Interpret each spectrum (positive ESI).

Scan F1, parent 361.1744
241.097,999 C14H13N2O2+ (loss of C5H12O3)
283.111,349
213.100,276 C13H13N2O+ (loss of C6H12O4)
226.074,246
240.089,230
255.111,229 C15H15N2O2+ (loss of C4H10O3)
242.100,176
229.098,80
301.120,65
284.097,65
Call: C19H25N2O5+; most likely C19H24N2O5 as [M+H]+. No structure assigned. It comes off at 4.2 min.

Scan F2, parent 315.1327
227.117,999 C14H15N2O+ (loss of C3H4O3)
255.112,387 C15H15N2O2+ (loss of C2H4O2)
210.092,306 C14H12NO+ (loss of C3H7NO3)
212.094,272
269.127,217 C16H17N2O2+ (loss of CH2O2)
213.100,187 C13H13N2O+ (loss of C4H6O3)
228.118,170
199.120,157 C13H15N2+ (loss of C4H4O4)
240.087,156
256.113,136
Call: C17H19N2O4+; most likely C17H18N2O4 as [M+H]+. No structure assigned. It comes off at 4.3 min.

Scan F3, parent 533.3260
462.261,999
337.251,606
357.244,519 C20H37O3S+ (loss of C6H12N2O4)
208.060,313 C10H10NO4+
319.237,300
338.248,190
463.279,181 C22H43N2O6S+ (loss of C4H6O)
126.019,174 C5H4NO3+
358.241,156 C19H36NO3S+ (loss of C7H13NO4)
320.249,127
Call: Likely Taurocholic acid, CC(CCC(=O)NCCS(=O)(=O)O)C1CCC2C3C(O)CC4CC(O)CCC4(C)C3CC(O)C12C or a close isomer (C26H45NO7S, [M+NH4]+). Class: Steroids and steroid derivatives. It comes off at 4.3 min.
Ranked candidates for C26H45NO7S [M+NH4]+: CC(CCC(=O)NCCS(=O)(=O)O)C1CCC2C3(O)CCC4CC(O)CCC4(C)C3CC(O)C12C, p=7%; Taurocholic acid, CC(CCC(=O)NCCS(=O)(=O)O)C1CCC2C3C(O)CC4CC(O)CCC4(C)C3CC(O)C12C, p=7%; CC(CCC(=O)NCCS(=O)(=O)O)C1CCC2C3CC(O)C4CC(O)CCC4(C)C3CC(O)C12C, p=3%; something else, p=83%

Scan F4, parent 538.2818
148.003,999
502.262,459
126.021,434 C2H8NO3S+
412.307,258 C23H42NO5+ (loss of C3H3NaO2S)
520.268,230 C26H43NNaO6S+ (loss of H2O)
503.262,184
131.082,151
173.131,148 C13H17+
159.120,126 C9H19S+
485.244,126
Call: Best ion formula, uncertain: C26H45NNaO7S+. Class: Steroids and steroid derivatives. It comes off at 4.4 min.

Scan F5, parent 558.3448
504.310,999 C29H46NO4S+ (loss of 3 H2O)
126.022,591 C2H8NO3S+
380.274,571
213.162,470 C16H21+
379.298,423
250.109,368 C10H20NO4S+
255.212,345 C16H31S+
253.200,334
161.132,327 C12H17+
199.146,321 C15H19+
Call: [M+H]+ of C29H51NO7S; a weak lead is CC(CCCC(C)C1CCC2C3C(O)CC4CC(O)CCC4(C)C3CC(O)C12C)C(=O)NCCS(=O)(=O)O or something close to it. Class: Steroids and steroid derivatives. It comes off at 4.5 min.

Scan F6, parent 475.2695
283.240,999 C21H31+ (loss of C3H12O7S)
187.144,256
159.120,179 C9H19S+
175.150,145 C10H23S+
284.241,141
133.098,129
201.156,117
145.103,116 C8H17S+
135.116,107 C10H15+
213.160,106
Call: Best ion formula, uncertain: C24H43O7S+. It comes off at 4.5 min.

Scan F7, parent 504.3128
199.147,999 C15H19+
159.118,560 C9H19S+
213.163,499 C16H21+
161.133,475 C12H17+
126.022,411 C2H8NO3S+
504.315,403 C29H46NO4S+ precursor
145.101,348 C11H13+
379.298,343
185.131,334 C14H17+
173.133,319 C10H21S+
Call: Best ion formula, uncertain: C29H46NO4S+. It comes off at 4.6 min.

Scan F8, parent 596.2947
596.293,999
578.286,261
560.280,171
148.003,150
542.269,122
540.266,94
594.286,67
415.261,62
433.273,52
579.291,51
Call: Losses from the precursor: H2O to 578.286. No formula scored well. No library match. It comes off at 4.6 min.

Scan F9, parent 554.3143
126.021,999 C2H8NO3S+
250.111,353 C10H20NO4S+
409.270,259 C27H37O3+ (loss of C2H11NO4S)
199.148,225 C15H19+
313.216,223
379.299,215
504.317,209
397.312,202 C24H45O2S+ (loss of C5H3NO5)
227.176,201 C17H23+
411.290,184
Call: Best ion formula, uncertain: C29H48NO7S+. It comes off at 4.6 min.

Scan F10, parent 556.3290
126.021,999 C2H8NO3S+
504.313,769
520.307,677 C29H46NO5S+ (loss of 2 H2O)
159.115,585 C12H15+
253.193,566 C19H25+
161.130,530 C12H17+
395.293,403
147.117,390 C11H15+
213.166,359 C13H25S+
379.301,358
Call: [M+H-H2O]+ of C29H51NO8S; a weak lead is CC(CCC(O)C(C)C(=O)NCCS(=O)(=O)O)C1CCC2C3C(O)CC4CC(O)CCC4(C)C3CC(O)C12C or something close to it. Class: Steroids and steroid derivatives. It comes off at 4.7 min.

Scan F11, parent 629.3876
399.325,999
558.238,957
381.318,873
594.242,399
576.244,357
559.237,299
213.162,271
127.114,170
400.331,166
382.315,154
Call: Best ion formula, uncertain: C33H57O11+. Much of the strong signal is not assigned to this ion. It comes off at 4.8 min.

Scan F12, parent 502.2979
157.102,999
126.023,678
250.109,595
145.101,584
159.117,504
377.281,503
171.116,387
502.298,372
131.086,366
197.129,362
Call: Small ions: 171.116 C13H15+, 145.101 C11H13+. No formula scored well. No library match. It comes off at 4.8 min.

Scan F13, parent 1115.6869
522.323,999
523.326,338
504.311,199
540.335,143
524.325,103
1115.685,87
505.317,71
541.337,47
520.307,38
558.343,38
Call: Ion formula C58H103N2O14S2+; adduct and structure open. Much of the strong signal is not assigned to this ion. It comes off at 4.9 min.

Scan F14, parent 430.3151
430.315,999 C23H44NO6+ precursor
287.220,484 C16H31O4+ (loss of C7H13NO2)
325.238,190
144.102,185 C7H14NO2+
223.207,160
205.195,152 C15H25+
353.231,83 C20H33O5+ (loss of C3H11NO)
251.201,72 C16H27O2+ (loss of C7H17NO4)
223.179,68
135.119,67
Call: Likely the lipid CAR 16:1;O2 (C23H43NO6, [M+H]+). It comes off at 5.0 min.

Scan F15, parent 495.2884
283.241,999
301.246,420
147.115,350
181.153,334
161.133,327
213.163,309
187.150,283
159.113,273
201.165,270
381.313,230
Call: No formula scored well. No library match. It comes off at 5.0 min.

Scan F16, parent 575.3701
148.003,999
504.314,573 C29H46NO4S+ (loss of H9NO3)
542.287,480
502.297,450
522.318,406 C29H48NO5S+ (loss of 2 H2O + NH3)
126.022,376 C2H8NO3S+
159.115,314 C12H15+
393.314,302
524.279,301
379.299,276
Call: Best ion formula, uncertain: C29H55N2O7S+. It comes off at 5.0 min.
Ranked candidates for C29H51NO7S [M+NH4]+: CC(CCCC(C)C1CCC2C3C(O)CC4CC(O)CCC4(C)C3CC(O)C12C)C(=O)NCCS(=O)(=O)O, p=39%; something else, p=61%

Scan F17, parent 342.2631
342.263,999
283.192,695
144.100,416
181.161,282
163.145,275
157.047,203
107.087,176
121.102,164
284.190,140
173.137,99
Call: Best ion formula, uncertain: C19H36NO4+. It comes off at 5.0 min.

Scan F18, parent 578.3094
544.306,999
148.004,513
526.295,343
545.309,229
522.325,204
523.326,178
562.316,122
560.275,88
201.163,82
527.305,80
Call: Ion formula C29H49NNaO7S+; adduct and structure open. A better scan would help confirm this. It comes off at 5.0 min.

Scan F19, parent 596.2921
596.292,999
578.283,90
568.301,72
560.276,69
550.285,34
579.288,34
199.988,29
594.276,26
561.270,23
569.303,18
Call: Losses from the precursor: H2O to 578.283, CH2O2 to 550.285. No formula scored well. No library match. It comes off at 5.0 min.

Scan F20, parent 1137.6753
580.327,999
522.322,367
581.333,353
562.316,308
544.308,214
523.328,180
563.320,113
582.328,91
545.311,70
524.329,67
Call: Best ion formula, uncertain: C58H102N2NaO14S2+. Much of the strong signal is not assigned to this ion. It comes off at 5.1 min.

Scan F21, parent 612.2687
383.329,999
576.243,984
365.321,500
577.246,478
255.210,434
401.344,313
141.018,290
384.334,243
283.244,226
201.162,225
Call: Losses from the precursor: 2 H2O to 576.243. No formula scored well. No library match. It comes off at 5.1 min.

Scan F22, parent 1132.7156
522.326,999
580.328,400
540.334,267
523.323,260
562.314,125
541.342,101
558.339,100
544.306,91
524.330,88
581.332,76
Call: Best ion formula, uncertain: C58H106N3O14S2+. Another ion of the same compound would help confirm this. Much of the strong signal is not assigned to this ion. It comes off at 5.1 min.

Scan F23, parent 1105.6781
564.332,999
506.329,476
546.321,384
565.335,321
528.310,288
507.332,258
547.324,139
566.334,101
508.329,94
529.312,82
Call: Best ion formula, uncertain: C58H102N2NaO12S2+. Much of the strong signal is not assigned to this ion. It comes off at 5.2 min.

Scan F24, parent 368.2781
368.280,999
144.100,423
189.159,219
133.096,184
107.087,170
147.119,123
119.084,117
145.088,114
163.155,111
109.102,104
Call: Best ion formula, uncertain: C21H38NO4+. It comes off at 5.2 min.

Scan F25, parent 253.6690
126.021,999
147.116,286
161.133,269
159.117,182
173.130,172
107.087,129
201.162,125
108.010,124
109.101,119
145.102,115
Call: No formula scored well. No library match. It comes off at 5.2 min.

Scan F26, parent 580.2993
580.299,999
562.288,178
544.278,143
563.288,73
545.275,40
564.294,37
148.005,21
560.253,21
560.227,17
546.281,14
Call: Losses from the precursor: H2O to 562.288, 2 H2O to 544.278. No formula scored well. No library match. It comes off at 5.4 min.

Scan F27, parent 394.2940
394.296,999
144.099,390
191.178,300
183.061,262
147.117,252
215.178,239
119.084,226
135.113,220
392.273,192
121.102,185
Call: Best ion formula, uncertain: C23H40NO4+. It comes off at 5.4 min.

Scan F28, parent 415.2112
119.085,999 C9H11+
211.207,594
193.195,581 C14H25+
123.117,540 C9H15+
95.086,452 C7H11+
109.101,381 C8H13+
201.163,232 C15H21+
255.212,207
135.119,189
111.114,183
Call: Best ion formula, uncertain: C24H31O6+. It comes off at 5.5 min.

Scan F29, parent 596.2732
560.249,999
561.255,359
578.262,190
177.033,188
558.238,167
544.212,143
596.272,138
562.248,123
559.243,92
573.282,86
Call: Losses from the precursor: H2O to 578.262, 2 H2O to 560.249. No formula scored well. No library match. It comes off at 5.5 min.

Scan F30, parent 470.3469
470.345,999 C26H48NO6+ precursor
249.182,924 C16H25O2+
213.162,406 C16H21+
121.102,330
231.172,326 C16H23O+
147.118,273
135.117,235 C10H15+
250.187,208
151.114,193
352.214,172
Call: Best ion formula, uncertain: C26H48NO6+. It comes off at 5.6 min.

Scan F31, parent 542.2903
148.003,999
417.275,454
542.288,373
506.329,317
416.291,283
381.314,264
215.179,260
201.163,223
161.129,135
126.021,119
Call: No formula scored well. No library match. It comes off at 5.7 min.

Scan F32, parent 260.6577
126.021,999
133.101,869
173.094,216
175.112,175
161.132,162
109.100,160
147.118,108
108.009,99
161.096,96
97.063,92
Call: No formula scored well. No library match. It comes off at 5.7 min.

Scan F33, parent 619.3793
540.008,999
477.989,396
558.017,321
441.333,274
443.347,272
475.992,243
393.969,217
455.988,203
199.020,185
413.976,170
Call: Ion formula C33H56NaO9+; adduct and structure open. Another ion of the same compound would help confirm this. Much of the strong signal is not assigned to this ion. It comes off at 5.7 min.

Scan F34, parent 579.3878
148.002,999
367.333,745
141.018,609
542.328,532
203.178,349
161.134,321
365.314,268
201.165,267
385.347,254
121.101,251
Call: Best ion formula, uncertain: C33H55O8+. Another ion of the same compound would help confirm this. It comes off at 5.7 min.

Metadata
Source given for the study: animalia
MS platform: maXis
Preparation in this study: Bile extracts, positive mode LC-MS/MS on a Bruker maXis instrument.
Material: bile
Method: positive mode LC-MS/MS, maXis
Data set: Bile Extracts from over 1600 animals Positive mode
